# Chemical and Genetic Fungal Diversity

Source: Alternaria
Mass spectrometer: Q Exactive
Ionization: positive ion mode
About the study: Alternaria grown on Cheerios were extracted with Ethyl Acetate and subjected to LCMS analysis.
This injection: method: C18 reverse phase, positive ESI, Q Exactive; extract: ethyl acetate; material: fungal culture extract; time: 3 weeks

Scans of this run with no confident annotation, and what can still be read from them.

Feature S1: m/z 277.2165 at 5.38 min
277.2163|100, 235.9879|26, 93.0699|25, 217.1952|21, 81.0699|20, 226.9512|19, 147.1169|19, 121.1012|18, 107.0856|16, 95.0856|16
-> Neutral losses: C2H4O2 to 217.1952. By mass alone: 147.1169 C11H15+, 121.1012 C9H13+, 107.0856 C8H11+, 95.0856 C7H11+, 93.0699 C7H9+, 81.0699 C6H9+.

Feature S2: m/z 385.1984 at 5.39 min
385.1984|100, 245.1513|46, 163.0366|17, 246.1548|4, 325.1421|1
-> Fragment formulas: 245.1513 C14H22NaO2+, 163.0366 C7H8NaO3+. Likely formula C21H30O5 ([M+Na]+, ion C21H30NaO5+).
Chance of each structure for C21H30O5 [M+Na]+: 6% Talarolutin A, CC1CC(=O)C2=C(O1)OC1(C)CCC3C(C)(C)C(O)CC(=O)C3(C)C1C2; 4% CC1CC(=O)C2=C(O1)OC1(C)CCC3(O)C(C)(C)CCC(=O)C3(C)C1C2; 90% not listed

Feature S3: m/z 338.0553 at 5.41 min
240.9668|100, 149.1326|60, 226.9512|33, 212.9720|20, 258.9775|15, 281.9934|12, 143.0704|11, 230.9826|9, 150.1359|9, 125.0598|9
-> Reads as inorganic or metal-containing ion. A better scan would help confirm this.

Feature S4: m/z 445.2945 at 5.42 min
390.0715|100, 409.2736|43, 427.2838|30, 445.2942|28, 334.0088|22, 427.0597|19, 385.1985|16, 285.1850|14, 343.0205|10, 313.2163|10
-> Neutral losses: H2O to 427.2838, 2 H2O to 409.2736. The ion is C27H41O5+. A better scan would help confirm this. Much of the strong signal is not assigned to this ion.

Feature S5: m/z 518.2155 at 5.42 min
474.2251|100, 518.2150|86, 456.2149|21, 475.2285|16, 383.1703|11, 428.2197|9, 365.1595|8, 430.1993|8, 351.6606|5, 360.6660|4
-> Neutral losses: CO2 to 474.2251. Assigned ions: 474.2251 C27H33NNaO5+, 456.2149 C27H31NNaO4+, 428.2197 C26H31NNaO3+. Likely formula C28H33NO7 ([M+Na]+, ion C28H33NNaO7+). Class: Cytochalasans.
Chance of each structure for C28H33NO7 [M+Na]+: 30% Cytochalasine, CC1CC=CC2C3OC3(C)C(C)C3C(Cc4ccccc4)NC(=O)C23OC(=O)OC=CC(C)(O)C1=O; 24% CC1=C2C(Cc3ccccc3)NC(=O)C23OC(=O)OC=CC(C)(O)C(=O)C(C)CC=CC3C(O)C1C; 46% not listed

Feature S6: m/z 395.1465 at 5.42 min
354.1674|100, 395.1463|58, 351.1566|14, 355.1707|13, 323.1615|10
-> Neutral losses: CO2 to 351.1566. Tentative composition C21H24NaO6+. Another ion of the same compound would help confirm this. Much of the strong signal is not assigned to this ion.

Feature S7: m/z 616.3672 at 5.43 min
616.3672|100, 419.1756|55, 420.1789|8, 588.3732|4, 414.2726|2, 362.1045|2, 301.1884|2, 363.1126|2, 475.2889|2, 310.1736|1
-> Tentative composition C30H51N5NaO7+. A better scan would help confirm this.

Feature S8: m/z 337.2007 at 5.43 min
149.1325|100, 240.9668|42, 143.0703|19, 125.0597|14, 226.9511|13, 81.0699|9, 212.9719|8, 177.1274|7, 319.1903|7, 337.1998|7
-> Fragment formulas: 319.1903 C19H27O4+, 177.1274 C12H17O+, 149.1325 C11H17+, 143.0703 C7H11O3+, 125.0597 C7H9O2+, 81.0699 C6H9+. Likely formula C19H28O5 ([M+H]+, ion C19H29O5+).

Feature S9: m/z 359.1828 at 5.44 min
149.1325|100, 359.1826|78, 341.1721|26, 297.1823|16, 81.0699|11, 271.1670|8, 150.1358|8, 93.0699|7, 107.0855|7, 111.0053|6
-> Neutral losses: H2O to 341.1721. Main product ions: 341.1721 C19H26NaO4+, 149.1325 C11H17+. Likely formula C19H28O5 ([M+Na]+, ion C19H28NaO5+).

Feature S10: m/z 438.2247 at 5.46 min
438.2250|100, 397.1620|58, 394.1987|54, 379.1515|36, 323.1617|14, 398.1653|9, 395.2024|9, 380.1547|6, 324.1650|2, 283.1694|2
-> Neutral losses: C3H9N to 379.1515. Likely formula C24H33NO5 ([M+Na]+, ion C24H33NNaO5+). A better scan would help confirm this.

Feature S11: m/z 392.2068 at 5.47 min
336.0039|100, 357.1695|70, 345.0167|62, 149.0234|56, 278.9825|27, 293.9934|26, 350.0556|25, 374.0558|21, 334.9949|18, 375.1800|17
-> Neutral losses: NH3 to 375.1800, H2O + NH3 to 357.1695. Main product ions: 375.1800 C21H27O6+, 357.1695 C21H25O5+, 149.0234 C8H5O3+. Likely formula C21H26O6 ([M+NH4]+, ion C21H30NO6+).

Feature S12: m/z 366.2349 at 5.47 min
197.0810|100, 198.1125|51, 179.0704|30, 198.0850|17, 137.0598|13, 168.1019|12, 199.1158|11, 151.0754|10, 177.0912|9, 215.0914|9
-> Likely formula C21H32O5 ([M+H]+, ion C21H33O5+). The selected precursor is its M+1 isotope peak.

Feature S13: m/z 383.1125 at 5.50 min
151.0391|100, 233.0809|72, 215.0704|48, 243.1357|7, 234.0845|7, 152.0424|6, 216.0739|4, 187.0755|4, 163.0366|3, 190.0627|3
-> Main product ions: 233.0809 C13H13O4+, 215.0704 C13H11O3+, 151.0391 C8H7O3+. Tentatively mitorubrin, CC=CC1=CC2=CC(=O)C(C)(OC(=O)c3c(C)cc(O)cc3O)C(=O)C2=CO1 (C21H18O7, [M+H]+).
Chance of each structure: 56% mitorubrin, CC=CC1=CC2=CC(=O)C(C)(OC(=O)c3c(C)cc(O)cc3O)C(=O)C2=CO1 as [M+H]+; 3% Purpurquinone C, CC=CC1=CC2=CC(=O)C(C)(OC(=O)c3c(C)cc(O)cc3O)C(=O)C2(O)CO1 as [M+H-H2O]+; 3% Talaraculone F, Cc1cc(O)cc(O)c1C(=O)OC1C2=COC(C=CCO)=CC2=CC(=O)C1(C)O as [M+H-H2O]+; 38% not listed

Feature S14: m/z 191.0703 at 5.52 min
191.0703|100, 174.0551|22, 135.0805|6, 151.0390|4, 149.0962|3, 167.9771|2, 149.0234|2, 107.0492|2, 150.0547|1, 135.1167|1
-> Reads as calcium adduct ion (CaC5H15N2O3+).

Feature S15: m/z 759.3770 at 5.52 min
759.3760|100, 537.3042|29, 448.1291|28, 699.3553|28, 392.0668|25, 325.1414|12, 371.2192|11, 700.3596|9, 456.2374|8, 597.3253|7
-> Neutral losses: C2H4O2 to 699.3553, C6H10O5 to 597.3253.
